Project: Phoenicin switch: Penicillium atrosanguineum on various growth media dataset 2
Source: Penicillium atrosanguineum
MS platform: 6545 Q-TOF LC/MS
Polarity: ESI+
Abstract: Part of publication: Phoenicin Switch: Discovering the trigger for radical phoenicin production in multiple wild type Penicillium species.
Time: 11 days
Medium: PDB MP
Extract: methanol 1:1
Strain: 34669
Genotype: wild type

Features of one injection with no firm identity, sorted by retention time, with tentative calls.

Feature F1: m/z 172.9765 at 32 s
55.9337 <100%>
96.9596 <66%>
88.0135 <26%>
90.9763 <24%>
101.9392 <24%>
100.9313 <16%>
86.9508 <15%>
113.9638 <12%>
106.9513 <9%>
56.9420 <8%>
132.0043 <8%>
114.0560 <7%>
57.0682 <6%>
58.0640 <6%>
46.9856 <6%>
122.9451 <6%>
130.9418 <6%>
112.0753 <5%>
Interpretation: Likely inorganic or metal-containing ion.

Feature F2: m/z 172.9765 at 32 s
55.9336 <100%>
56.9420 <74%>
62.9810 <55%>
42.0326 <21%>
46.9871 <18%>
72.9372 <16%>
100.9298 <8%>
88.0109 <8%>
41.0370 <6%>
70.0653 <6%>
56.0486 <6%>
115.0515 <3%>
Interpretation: Likely inorganic or metal-containing ion.

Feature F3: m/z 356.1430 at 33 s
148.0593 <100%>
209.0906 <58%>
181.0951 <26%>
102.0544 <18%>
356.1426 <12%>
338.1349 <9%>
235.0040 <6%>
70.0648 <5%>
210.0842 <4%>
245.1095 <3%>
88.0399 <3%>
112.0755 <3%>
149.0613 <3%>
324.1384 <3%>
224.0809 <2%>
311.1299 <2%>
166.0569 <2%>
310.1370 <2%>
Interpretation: Likely formula C15H21N3O7 ([M+H]+, ion C15H22N3O7+).
Candidates for C15H21N3O7 [M+H]+, with the chance of each: 12% O=C(O)CCC(NC(=O)C1CCCN1C(=O)C1CCC(=O)N1)C(=O)O (in silico); 88% not listed
Annotated peaks: 356.1426 C15H22N3O7+ precursor; 338.1349 C15H20N3O6+ loss of H2O; 209.0906 C10H13N2O3+; 181.0951 C9H13N2O2+; 148.0593 C5H10NO4+; 102.0544 C4H8NO2+; 70.0648 C4H8N+

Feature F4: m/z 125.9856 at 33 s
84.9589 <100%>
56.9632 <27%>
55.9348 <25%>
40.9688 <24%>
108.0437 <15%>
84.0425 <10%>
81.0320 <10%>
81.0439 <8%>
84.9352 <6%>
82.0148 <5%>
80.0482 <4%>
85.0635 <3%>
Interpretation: Likely inorganic or metal-containing ion.

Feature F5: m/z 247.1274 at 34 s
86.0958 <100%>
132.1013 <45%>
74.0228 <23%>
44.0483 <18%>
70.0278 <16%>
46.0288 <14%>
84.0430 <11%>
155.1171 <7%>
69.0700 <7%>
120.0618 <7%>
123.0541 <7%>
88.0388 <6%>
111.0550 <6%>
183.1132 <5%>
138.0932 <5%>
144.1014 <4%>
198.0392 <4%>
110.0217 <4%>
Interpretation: Likely formula C10H18N2O5 ([M+H]+, ion C10H19N2O5+). A better scan would help confirm this.
Candidates for C10H18N2O5 [M+H]+, with the chance of each: 38% beta-Aspartylleucine, CC(C)CC(NC(=O)CC(N)C(=O)O)C(=O)O; 3% Asp-Ile, CCC(C)C(NC(=O)C(N)CC(=O)O)C(=O)O; 59% not listed
Annotated peaks: 183.1132 C9H15N2O2+ loss of CH2O2 + H2O; 155.1171 C8H15N2O+ loss of C2H4O4; 144.1014 C7H14NO2+; 132.1013 C6H14NO2+; 123.0541 C6H7N2O+; 111.0550 C5H7N2O+; 88.0388 C3H6NO2+; 86.0958 C5H12N+; 84.0430 C4H6NO+; 74.0228 C2H4NO2+; 70.0278 C3H4NO+; 69.0700 C5H9+; 46.0288 CH4NO+; 44.0483 C2H6N+

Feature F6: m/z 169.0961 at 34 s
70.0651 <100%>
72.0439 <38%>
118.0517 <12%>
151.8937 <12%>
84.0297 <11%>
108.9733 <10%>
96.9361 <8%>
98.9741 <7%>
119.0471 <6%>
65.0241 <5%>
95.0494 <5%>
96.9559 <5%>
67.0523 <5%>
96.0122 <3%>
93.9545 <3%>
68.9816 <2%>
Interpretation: Likely formula C8H12N2O2 ([M+H]+, ion C8H13N2O2+).
Annotated peaks: 95.0494 C6H7O+ loss of C2H6N2O; 72.0439 C3H6NO+ loss of C5H7NO; 70.0651 C4H8N+ loss of C4H5NO2; 67.0523 C5H7+

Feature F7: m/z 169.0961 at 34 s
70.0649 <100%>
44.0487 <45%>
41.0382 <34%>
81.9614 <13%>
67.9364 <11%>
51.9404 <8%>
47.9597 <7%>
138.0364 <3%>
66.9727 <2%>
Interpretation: Likely formula C8H12N2O2 ([M+H]+, ion C8H13N2O2+).
Candidates for C8H14N2O3 [M+H-H2O]+, with the chance of each: 18% Alanyl-proline, CC(N)C(=O)N1CCCC1C(=O)O; 82% not listed
Annotated peaks: 70.0649 C4H8N+ loss of C4H5NO2; 44.0487 C2H6N+; 41.0382 C3H5+

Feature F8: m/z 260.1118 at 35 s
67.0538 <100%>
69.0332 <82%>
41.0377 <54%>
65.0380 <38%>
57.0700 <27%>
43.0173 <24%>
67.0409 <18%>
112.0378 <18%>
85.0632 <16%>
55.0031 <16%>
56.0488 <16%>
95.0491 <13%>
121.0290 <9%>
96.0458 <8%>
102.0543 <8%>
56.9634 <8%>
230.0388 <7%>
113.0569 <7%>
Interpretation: Best ion formula, uncertain: C11H18NO6+.
Annotated peaks: 121.0290 C7H5O2+; 112.0378 C5H6NO2+; 102.0543 C4H8NO2+; 96.0458 C5H6NO+; 95.0491 C6H7O+; 85.0632 C5H9O+; 69.0332 C4H5O+; 67.0538 C5H7+; 65.0380 C5H5+; 57.0700 C4H9+; 56.0488 C3H6N+; 43.0173 C2H3O+; 41.0377 C3H5+

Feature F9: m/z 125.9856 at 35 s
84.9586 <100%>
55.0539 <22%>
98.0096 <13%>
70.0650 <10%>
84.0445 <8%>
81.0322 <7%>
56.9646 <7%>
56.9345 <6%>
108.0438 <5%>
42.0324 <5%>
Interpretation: Likely inorganic or metal-containing ion. A better scan would help confirm this.

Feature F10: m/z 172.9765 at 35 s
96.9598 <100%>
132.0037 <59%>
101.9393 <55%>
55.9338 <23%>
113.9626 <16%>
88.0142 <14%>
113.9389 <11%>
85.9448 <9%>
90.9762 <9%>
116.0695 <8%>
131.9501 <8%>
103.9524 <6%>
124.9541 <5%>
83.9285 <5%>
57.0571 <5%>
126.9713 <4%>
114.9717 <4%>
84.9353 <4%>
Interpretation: Likely inorganic or metal-containing ion.

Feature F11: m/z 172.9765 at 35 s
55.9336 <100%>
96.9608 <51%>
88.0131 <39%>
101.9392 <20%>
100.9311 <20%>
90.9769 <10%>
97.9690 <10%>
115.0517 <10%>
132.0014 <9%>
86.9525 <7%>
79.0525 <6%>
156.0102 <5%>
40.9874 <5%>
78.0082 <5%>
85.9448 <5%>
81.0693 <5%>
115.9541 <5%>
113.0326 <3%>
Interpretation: Likely inorganic or metal-containing ion.

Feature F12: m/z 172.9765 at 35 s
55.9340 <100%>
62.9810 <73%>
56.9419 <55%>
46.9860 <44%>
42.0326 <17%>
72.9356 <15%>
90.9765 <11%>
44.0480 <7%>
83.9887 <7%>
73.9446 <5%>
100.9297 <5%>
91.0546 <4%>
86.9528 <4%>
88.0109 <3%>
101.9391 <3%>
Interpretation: Likely inorganic or metal-containing ion.

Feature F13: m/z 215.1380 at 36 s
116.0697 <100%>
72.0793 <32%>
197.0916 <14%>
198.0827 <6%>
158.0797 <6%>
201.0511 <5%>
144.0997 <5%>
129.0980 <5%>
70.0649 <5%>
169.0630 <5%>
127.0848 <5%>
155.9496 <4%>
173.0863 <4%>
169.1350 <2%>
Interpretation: [M+H]+ of C10H18N2O3; a weak lead is Valylproline, CC(C)C(N)C(=O)N1CCCC1C(=O)O or something close to it. Likely class: Carboxylic acids and derivatives.
Candidates for C10H18N2O3 [M+H]+, with the chance of each: 61% Valylproline, CC(C)C(N)C(=O)N1CCCC1C(=O)O; 39% not listed
Annotated peaks: 158.0797 C7H12NO3+ loss of C3H7N; 144.0997 C7H14NO2+ loss of C3H5NO; 127.0848 C6H11N2O+ loss of C4H8O2; 116.0697 C5H10NO2+ loss of C5H9NO; 72.0793 C4H10N+; 70.0649 C4H8N+

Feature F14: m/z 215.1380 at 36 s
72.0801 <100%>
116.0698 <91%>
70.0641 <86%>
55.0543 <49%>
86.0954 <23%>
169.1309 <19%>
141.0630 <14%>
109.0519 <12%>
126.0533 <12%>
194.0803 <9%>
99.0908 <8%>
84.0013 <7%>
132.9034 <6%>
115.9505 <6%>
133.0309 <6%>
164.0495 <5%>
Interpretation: Likely Valylproline, CC(C)C(N)C(=O)N1CCCC1C(=O)O or a close isomer (C10H18N2O3, [M+H]+). Likely class: Carboxylic acids and derivatives.
Candidates for C10H18N2O3 [M+H]+, with the chance of each: 72% Valylproline, CC(C)C(N)C(=O)N1CCCC1C(=O)O; 28% not listed
Annotated peaks: 126.0533 C6H8NO2+ loss of C4H11NO; 116.0698 C5H10NO2+ loss of C5H9NO; 99.0908 C5H11N2+; 86.0954 C5H12N+; 72.0801 C4H10N+; 70.0641 C4H8N+; 55.0543 C4H7+

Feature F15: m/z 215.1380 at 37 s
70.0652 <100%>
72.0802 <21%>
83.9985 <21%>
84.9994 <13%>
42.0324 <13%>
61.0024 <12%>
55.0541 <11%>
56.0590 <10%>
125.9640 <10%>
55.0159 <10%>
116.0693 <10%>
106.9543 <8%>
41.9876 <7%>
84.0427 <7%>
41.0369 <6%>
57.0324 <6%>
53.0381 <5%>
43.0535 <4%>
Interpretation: Likely formula C10H18N2O3 ([M+H]+, ion C10H19N2O3+).
Candidates for C10H18N2O3 [M+H]+, with the chance of each: 10% Valylproline, CC(C)C(N)C(=O)N1CCCC1C(=O)O; 90% not listed
Annotated peaks: 116.0693 C5H10NO2+ loss of C5H9NO; 84.0427 C4H6NO+; 72.0802 C4H10N+; 70.0652 C4H8N+; 57.0324 C3H5O+; 55.0541 C4H7+; 55.0159 C3H3O+; 53.0381 C4H5+; 43.0535 C3H7+; 42.0324 C2H4N+; 41.0369 C3H5+
